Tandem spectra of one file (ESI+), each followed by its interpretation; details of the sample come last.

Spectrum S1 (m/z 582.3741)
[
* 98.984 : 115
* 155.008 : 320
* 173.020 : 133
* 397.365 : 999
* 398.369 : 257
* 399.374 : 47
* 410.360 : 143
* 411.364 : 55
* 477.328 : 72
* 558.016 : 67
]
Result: Tentatively the lipid LPS 22:0 (C28H56NO9P, [M+H]+). RT 509 s.
Fragment ions: 98.984 H4O4P+; 173.020 C3H10O6P+; 397.365 C25H49O3+; 410.360 C25H48NO3+

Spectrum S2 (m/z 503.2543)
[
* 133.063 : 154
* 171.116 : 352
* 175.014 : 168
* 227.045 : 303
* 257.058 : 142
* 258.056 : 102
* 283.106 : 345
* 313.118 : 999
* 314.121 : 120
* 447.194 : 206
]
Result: Fragments with one fitting formula: 171.116 C13H15+. RT 522 s.

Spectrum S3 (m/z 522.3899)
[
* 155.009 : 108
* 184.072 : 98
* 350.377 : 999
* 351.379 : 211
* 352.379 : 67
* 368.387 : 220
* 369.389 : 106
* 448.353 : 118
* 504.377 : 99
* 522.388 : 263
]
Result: Tentatively the lipid LPE O-22:1 (C27H56NO6P, [M+H]+). RT 533 s.
Fragment ions: 155.009 C3H8O5P+; 350.377 C24H48N+; 368.387 C24H50NO+; 448.353 C24H51NO4P+ loss of C3H6O2; 504.377 C27H55NO5P+ loss of H2O; 522.388 C27H57NO6P+ (precursor)

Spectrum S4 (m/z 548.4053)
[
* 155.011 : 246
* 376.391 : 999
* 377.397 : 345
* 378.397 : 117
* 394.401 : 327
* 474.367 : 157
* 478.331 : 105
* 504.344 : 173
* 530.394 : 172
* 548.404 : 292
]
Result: Likely the lipid LPE O-24:2 (C29H58NO6P, [M+H]+). RT 542 s.
Fragment ions: 376.391 C26H50N+; 394.401 C26H52NO+; 474.367 C26H53NO4P+ loss of C3H6O2; 504.344 C26H51NO6P+ loss of C3H8; 530.394 C29H57NO5P+ loss of H2O; 548.404 C29H59NO6P+ (precursor)

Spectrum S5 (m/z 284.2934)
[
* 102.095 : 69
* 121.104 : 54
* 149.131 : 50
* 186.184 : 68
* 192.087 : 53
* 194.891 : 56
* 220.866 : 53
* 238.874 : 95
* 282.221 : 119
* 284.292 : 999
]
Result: Tentative composition C18H38NO+. RT 552 s.

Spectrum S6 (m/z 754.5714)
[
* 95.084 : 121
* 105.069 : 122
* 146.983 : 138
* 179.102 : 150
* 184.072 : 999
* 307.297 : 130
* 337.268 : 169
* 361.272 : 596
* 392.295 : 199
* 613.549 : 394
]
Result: Tentative composition C43H81NO7P+. RT 558 s.
Fragment ions: 95.084 C7H11+; 105.069 C8H9+; 146.983 C4H4O4P+; 307.297 C21H39O+; 361.272 C23H37O3+; 613.549 C41H73O3+

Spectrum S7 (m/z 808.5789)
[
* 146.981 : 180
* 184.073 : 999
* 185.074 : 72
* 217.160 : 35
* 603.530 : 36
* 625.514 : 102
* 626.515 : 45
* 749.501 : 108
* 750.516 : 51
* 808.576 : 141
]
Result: Likely the lipid PC 38:5 (C46H82NO8P, [M+H]+). This scan alone may not settle the call. RT 559 s.

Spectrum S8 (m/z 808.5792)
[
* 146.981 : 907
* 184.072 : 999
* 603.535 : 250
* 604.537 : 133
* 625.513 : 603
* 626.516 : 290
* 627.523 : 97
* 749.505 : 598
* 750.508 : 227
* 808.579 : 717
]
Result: Likely the lipid PC 38:5 (C46H82NO8P, [M+H]+). This scan alone may not settle the call. RT 562 s.
Fragment ions: 604.537 C35H75NO4P+; 749.505 C43H74O8P+ loss of C3H9N; 808.579 C46H83NO8P+ (precursor)

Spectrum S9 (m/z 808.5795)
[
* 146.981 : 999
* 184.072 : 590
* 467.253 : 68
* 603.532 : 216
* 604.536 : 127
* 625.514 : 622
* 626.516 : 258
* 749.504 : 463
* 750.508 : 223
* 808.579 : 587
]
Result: Ion formula C44H84NNaO8P+; adduct and structure open. RT 564 s.
Fragment ions: 146.981 C2H5NaO4P+; 467.253 C23H41NaO6P+; 749.504 C41H75NaO8P+ loss of C3H9N; 808.579 C44H84NNaO8P+ (precursor)

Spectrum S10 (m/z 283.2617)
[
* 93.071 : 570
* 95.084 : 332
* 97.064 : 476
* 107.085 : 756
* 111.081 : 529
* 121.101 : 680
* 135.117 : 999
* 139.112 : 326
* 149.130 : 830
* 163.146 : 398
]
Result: Likely formula C18H34O2 ([M+H]+, ion C18H35O2+). RT 564 s.

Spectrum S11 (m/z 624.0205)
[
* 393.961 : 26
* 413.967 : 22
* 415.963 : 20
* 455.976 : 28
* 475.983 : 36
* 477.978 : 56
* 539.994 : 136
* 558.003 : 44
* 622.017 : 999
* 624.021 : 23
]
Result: Reads as inorganic or metal-containing ion. RT 589 s.

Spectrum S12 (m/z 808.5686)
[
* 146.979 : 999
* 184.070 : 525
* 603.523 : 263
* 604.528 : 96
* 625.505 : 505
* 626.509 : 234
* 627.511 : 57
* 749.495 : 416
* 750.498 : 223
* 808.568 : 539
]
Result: Tentative composition C42H83NO11P+. This scan alone may not settle the call. RT 612 s.
Chance of each structure for C42H82NO11P [M+H]+: 0.28 CCCCCCCCCCCCCCCC(=O)OCC(COP(=O)([O-])OCC[N+](C)(C)C)OC(=O)CCCCCCCC1OOC(CCCCCCCC)O1; 0.72 not listed
Fragment ions: 146.979 C3HNO6+•; 749.495 C39H74O11P+ loss of C3H9N; 808.568 C42H83NO11P+ (precursor)

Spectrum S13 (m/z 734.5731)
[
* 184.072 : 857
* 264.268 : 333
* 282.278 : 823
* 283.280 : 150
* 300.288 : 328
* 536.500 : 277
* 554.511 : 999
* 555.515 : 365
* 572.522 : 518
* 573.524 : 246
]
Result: Precursor loses C6H10O5 to 572.522, C6H12O6 to 554.511. RT 629 s.

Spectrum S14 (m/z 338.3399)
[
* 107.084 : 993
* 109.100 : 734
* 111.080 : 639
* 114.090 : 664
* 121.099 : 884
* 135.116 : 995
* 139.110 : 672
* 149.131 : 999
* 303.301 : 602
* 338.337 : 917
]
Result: Ranked ion formulas (unconfirmed): C22H44NO+ 0.91. The first would be C22H43NO as [M+H]+. Assuming C22H44NO+: fragments: 149.131 C11H17+, 139.110 C9H15O+, 135.116 C10H15+, 114.090 C6H12NO+, 111.080 C7H11O+, 109.100 C8H13+, 107.084 C8H11+. RT 634 s.

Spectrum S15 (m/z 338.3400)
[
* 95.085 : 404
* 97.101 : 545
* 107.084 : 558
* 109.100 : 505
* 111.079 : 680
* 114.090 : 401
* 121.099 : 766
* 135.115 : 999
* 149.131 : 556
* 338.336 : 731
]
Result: Fragments with one fitting formula: 135.115 C10H15+, 109.100 C8H13+, 97.101 C7H13+, 95.085 C7H11+. RT 636 s.

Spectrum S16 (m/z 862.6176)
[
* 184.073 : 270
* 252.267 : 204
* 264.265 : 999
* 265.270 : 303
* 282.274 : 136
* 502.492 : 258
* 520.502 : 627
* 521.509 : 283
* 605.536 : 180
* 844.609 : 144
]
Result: Ion formula C46H88NO13+; adduct and structure open. This scan alone may not settle the call. RT 645 s.

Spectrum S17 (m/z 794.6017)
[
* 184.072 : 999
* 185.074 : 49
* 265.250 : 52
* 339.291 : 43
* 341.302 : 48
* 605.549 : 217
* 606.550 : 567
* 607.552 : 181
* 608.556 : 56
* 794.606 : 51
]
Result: Likely formula C46H84NO7P ([M+H]+, ion C46H85NO7P+). Likely class: Glycerophospholipids. This scan alone may not settle the call. RT 654 s.
Fragment ions: 265.250 C18H33O+; 341.302 C21H41O3+; 605.549 C39H73O4+; 794.606 C46H85NO7P+ (precursor)

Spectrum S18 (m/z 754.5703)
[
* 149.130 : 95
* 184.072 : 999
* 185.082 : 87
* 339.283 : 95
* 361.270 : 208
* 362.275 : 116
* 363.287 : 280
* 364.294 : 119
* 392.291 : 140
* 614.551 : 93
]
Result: Tentative composition C43H81NO7P+. RT 654 s.
Fragment ions: 363.287 C23H39O3+; 364.294 C19H43NO3P+

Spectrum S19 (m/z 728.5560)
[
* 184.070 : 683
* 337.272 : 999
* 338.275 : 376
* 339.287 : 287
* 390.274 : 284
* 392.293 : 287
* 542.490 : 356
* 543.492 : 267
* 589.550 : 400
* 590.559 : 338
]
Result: Tentative composition C41H79NO7P+. RT 657 s.
Fragment ions: 337.272 C21H37O3+; 339.287 C21H39O3+; 390.274 C20H41NO4P+; 392.293 C27H38NO+; 542.490 C36H64NO2+; 543.492 C40H63+; 589.550 C39H73O3+

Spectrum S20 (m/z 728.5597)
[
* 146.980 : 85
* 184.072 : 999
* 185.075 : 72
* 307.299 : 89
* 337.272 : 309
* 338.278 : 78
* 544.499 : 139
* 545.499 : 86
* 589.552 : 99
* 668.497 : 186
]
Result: Likely formula C41H78NO7P ([M+H]+, ion C41H79NO7P+). This scan alone may not settle the call. RT 672 s.
Fragment ions: 307.299 C21H39O+; 337.272 C21H37O3+; 589.552 C39H73O3+; 668.497 C38H71NO6P+ loss of C3H8O

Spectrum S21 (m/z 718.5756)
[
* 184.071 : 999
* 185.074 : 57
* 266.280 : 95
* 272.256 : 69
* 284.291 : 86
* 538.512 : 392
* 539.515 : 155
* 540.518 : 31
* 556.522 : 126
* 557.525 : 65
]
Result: Precursor loses C6H10O5 to 556.522, C6H12O6 to 538.512. RT 679 s.

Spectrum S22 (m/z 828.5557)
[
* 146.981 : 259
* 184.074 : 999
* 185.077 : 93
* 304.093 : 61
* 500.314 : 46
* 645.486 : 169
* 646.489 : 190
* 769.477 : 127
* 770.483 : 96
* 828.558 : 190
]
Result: Tentative composition C48H79NO8P+. This scan alone may not settle the call. RT 702 s.
Fragment ions: 304.093 C12H19NO6P+; 769.477 C45H70O8P+ loss of C3H9N; 828.558 C48H79NO8P+ (precursor)

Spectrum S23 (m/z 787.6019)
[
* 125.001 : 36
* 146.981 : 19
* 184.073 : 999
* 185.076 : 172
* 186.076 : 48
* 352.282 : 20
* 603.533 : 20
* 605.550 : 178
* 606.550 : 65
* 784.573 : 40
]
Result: Ion formula C44H85NO8P+; adduct and structure open. Likely class: Glycerophospholipids. The selected precursor is its M+1 isotope peak. RT 705 s.

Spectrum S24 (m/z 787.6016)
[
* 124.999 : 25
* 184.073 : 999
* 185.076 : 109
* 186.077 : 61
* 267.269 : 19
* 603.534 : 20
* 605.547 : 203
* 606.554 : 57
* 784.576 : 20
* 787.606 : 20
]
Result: Ion formula C44H85NO8P+; adduct and structure open. The selected precursor is its M+1 isotope peak. RT 712 s.

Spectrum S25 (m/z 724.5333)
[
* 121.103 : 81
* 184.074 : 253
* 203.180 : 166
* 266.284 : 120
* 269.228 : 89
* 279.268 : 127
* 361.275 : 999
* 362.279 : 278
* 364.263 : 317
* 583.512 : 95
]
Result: Unknown. RT 735 s.

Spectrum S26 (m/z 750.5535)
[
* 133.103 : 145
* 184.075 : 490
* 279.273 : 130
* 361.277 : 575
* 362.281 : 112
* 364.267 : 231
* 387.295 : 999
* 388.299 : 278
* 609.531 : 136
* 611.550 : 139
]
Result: Precursor loses C2H8NO4P to 609.531. RT 741 s.

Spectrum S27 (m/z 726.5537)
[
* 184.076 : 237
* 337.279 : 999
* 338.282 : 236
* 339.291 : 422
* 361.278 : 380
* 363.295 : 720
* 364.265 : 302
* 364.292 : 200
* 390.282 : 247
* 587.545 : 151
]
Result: Tentative composition C41H76NO9+. This scan alone may not settle the call. RT 754 s.

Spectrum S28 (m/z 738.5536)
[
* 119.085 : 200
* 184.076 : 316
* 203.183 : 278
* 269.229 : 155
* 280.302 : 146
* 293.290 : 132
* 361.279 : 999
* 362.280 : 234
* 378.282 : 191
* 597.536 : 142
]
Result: Precursor loses C2H8NO4P to 597.536. Fragments with one fitting formula: 119.085 C9H11+. RT 754 s.

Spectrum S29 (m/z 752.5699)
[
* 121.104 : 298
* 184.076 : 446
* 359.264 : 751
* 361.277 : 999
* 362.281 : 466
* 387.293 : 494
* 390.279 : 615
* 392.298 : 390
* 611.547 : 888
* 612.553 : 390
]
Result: Precursor loses C2H8NO4P to 611.547. RT 757 s.

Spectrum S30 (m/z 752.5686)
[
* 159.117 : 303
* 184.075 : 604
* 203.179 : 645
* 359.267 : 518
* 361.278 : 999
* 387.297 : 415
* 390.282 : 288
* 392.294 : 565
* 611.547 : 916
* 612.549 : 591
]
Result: Precursor loses C2H8NO4P to 611.547. RT 759 s.

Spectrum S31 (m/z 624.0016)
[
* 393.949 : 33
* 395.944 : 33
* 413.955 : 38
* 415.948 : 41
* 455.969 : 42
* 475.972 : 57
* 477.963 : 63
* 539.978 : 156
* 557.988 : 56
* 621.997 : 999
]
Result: Reads as inorganic or metal-containing ion. RT 852 s.

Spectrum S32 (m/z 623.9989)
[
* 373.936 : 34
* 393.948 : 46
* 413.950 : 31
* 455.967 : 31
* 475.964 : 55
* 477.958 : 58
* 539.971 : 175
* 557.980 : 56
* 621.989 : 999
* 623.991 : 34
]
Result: Reads as inorganic or metal-containing ion. RT 886 s.

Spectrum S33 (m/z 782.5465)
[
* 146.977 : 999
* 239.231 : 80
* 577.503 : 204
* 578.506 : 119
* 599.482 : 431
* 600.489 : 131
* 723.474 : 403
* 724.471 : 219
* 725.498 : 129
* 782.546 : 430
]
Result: Precursor loses C3H9N to 723.474. RT 970 s.

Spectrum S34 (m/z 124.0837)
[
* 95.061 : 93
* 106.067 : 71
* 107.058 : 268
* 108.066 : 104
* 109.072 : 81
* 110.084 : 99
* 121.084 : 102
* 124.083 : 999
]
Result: Tentative composition C4H11N3Na+. This scan alone may not settle the call. RT 975 s.

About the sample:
Species: Homo sapiens
Mass spectrometer: maXis
Preparation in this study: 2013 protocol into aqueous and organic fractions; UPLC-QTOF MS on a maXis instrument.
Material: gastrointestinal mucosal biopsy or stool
Method: organic extract, maXis
Data set: Human dataset
Repository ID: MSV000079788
